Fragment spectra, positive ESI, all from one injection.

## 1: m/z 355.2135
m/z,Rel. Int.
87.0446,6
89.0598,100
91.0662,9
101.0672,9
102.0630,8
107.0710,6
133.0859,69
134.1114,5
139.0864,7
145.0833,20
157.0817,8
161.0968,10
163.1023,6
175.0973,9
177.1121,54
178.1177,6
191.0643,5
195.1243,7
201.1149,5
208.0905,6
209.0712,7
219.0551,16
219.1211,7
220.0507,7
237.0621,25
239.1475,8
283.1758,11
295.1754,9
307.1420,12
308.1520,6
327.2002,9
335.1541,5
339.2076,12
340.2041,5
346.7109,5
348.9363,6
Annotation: Small ions: 89.0598 C4H9O2+, 87.0446 C4H7O2+. Possible markers: 89.0598 (polyethylene glycol unit). Observed at 181 s.

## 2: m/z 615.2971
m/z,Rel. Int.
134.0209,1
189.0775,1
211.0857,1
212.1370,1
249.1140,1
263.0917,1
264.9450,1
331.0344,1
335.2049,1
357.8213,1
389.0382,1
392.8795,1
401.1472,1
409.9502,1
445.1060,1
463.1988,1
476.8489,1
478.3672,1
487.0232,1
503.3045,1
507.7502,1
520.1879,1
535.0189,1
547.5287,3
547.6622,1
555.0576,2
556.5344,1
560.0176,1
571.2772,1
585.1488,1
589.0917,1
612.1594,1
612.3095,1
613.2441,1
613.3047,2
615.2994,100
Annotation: Best ion formula, uncertain: C25H52KO14+. This ion alone may not settle the call. Observed at 166 s.

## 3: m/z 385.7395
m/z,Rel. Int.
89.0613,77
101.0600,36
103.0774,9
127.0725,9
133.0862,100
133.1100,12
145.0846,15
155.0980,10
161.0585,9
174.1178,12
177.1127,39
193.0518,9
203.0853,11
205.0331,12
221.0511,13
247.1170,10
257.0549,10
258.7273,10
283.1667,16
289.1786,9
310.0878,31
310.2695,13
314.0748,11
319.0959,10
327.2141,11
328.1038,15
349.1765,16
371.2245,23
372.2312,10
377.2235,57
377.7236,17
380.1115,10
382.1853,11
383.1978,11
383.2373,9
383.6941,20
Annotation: Small ions: 103.0774 C5H11O2+, 89.0613 C4H9O2+. Possible markers: 89.0613 (polyethylene glycol unit). Observed at 184 s.

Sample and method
Source: Homo sapiens
MS platform: maXis
Study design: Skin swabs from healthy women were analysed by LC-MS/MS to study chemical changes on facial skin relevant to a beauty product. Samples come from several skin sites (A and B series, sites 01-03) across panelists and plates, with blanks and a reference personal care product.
Clinical group: healthy
Extract: ethanol-water 1:1
Material: facial skin swab
Method: C18 reverse phase, ESI positive, maXis
Study: Shiseido skin samples
